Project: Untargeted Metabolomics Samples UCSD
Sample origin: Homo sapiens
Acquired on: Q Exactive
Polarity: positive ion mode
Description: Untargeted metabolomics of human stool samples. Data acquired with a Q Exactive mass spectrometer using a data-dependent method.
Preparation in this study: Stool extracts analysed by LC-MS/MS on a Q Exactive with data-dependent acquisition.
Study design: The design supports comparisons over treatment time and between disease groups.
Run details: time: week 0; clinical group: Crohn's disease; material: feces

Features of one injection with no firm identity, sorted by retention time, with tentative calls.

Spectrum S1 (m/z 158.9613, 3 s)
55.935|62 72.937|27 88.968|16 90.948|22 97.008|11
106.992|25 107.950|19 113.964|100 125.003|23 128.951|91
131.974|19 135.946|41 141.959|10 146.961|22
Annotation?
Reads as inorganic or metal-containing ion. Estimated probability 0.80.

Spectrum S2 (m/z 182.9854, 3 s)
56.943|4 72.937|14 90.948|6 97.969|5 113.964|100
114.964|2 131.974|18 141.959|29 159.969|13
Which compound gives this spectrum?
Reads as inorganic or metal-containing ion. Estimated probability 0.80.

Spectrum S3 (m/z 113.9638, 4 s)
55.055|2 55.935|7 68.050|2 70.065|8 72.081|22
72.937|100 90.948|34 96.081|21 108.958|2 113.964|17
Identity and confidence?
Probably not a sample metabolite as such: iron adduct ion, FeC2H4NO+. Estimated probability 0.97.

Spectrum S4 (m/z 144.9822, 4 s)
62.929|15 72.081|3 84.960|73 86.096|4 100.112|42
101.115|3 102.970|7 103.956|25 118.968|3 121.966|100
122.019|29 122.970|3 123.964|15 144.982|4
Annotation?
Reads as inorganic or metal-containing ion. Estimated probability 0.80.

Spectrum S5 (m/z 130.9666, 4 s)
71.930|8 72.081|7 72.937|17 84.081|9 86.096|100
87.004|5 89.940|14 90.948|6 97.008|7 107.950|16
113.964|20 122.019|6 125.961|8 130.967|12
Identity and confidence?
Probably not a sample metabolite as such: iron adduct ion, FeC2H5NO2+. Estimated probability 0.97.

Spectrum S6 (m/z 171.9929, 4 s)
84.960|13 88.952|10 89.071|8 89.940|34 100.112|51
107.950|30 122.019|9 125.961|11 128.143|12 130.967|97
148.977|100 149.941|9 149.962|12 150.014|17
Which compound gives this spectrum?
Reads as inorganic or metal-containing ion. Estimated probability 0.80.

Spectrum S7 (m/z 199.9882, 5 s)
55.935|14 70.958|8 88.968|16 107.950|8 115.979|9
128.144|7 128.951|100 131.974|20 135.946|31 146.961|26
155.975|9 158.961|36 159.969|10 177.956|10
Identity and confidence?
Reads as inorganic or metal-containing ion. Estimated probability 0.80.

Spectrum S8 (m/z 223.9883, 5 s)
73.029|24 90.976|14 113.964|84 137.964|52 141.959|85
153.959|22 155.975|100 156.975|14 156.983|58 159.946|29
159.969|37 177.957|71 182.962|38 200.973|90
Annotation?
Reads as inorganic or metal-containing ion. Estimated probability 0.80.

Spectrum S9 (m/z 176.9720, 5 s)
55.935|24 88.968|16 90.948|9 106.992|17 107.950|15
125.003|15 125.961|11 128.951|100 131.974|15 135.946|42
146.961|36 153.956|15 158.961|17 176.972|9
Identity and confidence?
Reads as inorganic or metal-containing ion. Estimated probability 0.80.

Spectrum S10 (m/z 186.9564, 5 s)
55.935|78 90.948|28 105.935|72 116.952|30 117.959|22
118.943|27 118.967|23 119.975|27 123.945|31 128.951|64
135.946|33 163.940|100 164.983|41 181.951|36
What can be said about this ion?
Reads as inorganic or metal-containing ion. Estimated probability 0.80.

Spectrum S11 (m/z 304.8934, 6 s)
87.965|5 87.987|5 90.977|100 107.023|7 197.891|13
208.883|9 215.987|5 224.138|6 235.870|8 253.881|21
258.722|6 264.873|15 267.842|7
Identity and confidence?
Reads as inorganic or metal-containing ion. Estimated probability 0.80.

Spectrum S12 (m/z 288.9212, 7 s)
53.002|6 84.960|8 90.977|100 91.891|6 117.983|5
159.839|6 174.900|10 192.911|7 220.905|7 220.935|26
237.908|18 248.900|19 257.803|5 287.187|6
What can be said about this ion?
Reads as inorganic or metal-containing ion. Estimated probability 0.80.

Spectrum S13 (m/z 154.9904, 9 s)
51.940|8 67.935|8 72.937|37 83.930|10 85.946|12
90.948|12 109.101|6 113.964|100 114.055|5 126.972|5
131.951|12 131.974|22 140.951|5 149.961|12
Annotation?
Reads as inorganic or metal-containing ion. Estimated probability 0.80.

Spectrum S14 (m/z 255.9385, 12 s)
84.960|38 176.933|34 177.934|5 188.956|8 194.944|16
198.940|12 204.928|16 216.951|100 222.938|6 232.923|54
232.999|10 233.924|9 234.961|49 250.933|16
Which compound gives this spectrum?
Reads as inorganic or metal-containing ion. Estimated probability 0.80.

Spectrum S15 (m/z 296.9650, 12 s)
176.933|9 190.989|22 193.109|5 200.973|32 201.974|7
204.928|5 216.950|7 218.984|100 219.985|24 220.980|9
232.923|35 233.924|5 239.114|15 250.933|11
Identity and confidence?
Reads as inorganic or metal-containing ion. Estimated probability 0.80.

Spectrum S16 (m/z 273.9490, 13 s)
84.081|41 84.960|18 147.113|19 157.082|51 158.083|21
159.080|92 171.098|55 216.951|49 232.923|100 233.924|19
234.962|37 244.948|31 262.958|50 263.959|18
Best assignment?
Reads as inorganic or metal-containing ion. Estimated probability 0.80.

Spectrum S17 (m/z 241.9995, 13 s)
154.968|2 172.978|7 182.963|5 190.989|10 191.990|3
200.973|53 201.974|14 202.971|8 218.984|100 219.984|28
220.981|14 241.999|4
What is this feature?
Reads as inorganic or metal-containing ion. Estimated probability 0.80.

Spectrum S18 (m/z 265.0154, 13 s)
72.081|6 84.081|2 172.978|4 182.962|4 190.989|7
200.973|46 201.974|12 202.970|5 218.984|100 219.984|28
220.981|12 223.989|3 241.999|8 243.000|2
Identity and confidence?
Reads as inorganic or metal-containing ion. Estimated probability 0.80.

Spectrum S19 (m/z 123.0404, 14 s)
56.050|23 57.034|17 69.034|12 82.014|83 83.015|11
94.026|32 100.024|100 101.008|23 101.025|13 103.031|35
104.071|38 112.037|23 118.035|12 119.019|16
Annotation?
Probably not a sample metabolite as such: magnesium adduct ion, MgC4H7N2O+. This scan alone may not settle the call. Estimated probability 0.87.

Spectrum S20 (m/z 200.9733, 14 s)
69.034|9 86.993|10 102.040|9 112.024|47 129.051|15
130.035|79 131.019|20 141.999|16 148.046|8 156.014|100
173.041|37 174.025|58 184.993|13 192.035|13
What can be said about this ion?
No confident formula. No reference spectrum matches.

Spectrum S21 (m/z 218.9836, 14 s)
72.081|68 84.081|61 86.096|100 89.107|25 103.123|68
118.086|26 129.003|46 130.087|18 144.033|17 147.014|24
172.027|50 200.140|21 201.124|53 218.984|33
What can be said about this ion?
No confident formula. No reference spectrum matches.

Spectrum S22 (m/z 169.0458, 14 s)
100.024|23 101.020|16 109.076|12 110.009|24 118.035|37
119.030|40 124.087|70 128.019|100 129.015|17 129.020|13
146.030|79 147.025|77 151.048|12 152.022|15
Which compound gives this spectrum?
No confident formula. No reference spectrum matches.

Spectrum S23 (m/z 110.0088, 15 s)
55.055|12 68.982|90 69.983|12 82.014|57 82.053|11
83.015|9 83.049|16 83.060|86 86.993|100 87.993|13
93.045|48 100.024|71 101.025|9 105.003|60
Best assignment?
Probably not a sample metabolite as such: magnesium adduct ion, MgC3H4NO2+. Estimated probability 0.80.

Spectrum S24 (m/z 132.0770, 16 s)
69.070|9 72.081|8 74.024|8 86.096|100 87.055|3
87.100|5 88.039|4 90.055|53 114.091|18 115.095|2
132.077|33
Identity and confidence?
The ion is C4H10N3O2+. Some main peaks are unassigned, so the spectrum may be mixed.

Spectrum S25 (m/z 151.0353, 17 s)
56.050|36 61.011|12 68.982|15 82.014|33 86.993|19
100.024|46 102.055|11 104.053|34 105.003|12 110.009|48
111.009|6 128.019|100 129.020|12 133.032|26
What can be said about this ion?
Probably not a sample metabolite as such: magnesium adduct ion, MgC5H7N2O2+. This scan alone may not settle the call. Estimated probability 0.77.

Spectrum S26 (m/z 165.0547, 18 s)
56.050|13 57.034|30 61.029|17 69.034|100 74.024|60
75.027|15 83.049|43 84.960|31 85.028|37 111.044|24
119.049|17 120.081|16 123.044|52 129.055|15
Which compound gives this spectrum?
Losses from the precursor: C2H2O to 123.044, CH2O2 to 119.049. Low-mass fragments fit 123.044 C7H7O2+, 111.044 C6H7O2+, 85.028 C4H5O2+, 83.049 C5H7O+, 69.034 C4H5O+, 57.034 C3H5O+, 56.050 C3H6N+. No confident formula. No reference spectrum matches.

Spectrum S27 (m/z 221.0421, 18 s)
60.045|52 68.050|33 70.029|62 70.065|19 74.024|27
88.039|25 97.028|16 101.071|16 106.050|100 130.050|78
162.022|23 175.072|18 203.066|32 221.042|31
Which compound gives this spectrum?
Low-mass fragments fit 130.050 C5H8NO3+, 106.050 C3H8NO3+, 101.071 C4H9N2O+, 97.028 C5H5O2+, 88.039 C3H6NO2+, 74.024 C2H4NO2+, 70.065 C4H8N+, 70.029 C3H4NO+, 68.050 C4H6N+, 60.045 C2H6NO+. Commonly read as 70.065 (proline immonium), though other structures fit. No confident formula. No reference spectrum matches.

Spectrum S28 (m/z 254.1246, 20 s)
72.081|16[C4H10N+] 84.081|9[C5H10N+] 85.028|4 97.028|5[C5H5O2+] 117.040|6
118.086|16[C5H12NO2+] 123.055|4[C6H7N2O+] 124.039|11[C6H6NO2+] 137.046|100[C5H5N4O+] 138.049|5
140.056|5 145.035|4 155.082|9[C7H11N2O2+] 167.082|5[C8H11N2O2+]
Best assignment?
Best ion formula, uncertain: C10H16N5O3+. Estimated probability 0.71.
Possible structures for C10H12N4O3 [M+NH4]+ (probability): Didanosine, O=c1nc[nH]c2c1ncn2C1CCC(CO)O1, p=30%; something else, p=70%

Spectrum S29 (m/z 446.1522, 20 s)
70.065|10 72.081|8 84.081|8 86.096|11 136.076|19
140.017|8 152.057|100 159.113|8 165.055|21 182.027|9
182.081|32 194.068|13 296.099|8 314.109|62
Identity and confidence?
Losses from the precursor: C5H8O4 to 314.109. Low-mass fragments fit 159.113 C7H15N2O2+, 136.076 C8H10NO+, 86.096 C5H12N+, 84.081 C5H10N+, 72.081 C4H10N+, 70.065 C4H8N+. Commonly read as 136.076 (tyrosine immonium), though other structures fit. No confident formula. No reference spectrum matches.
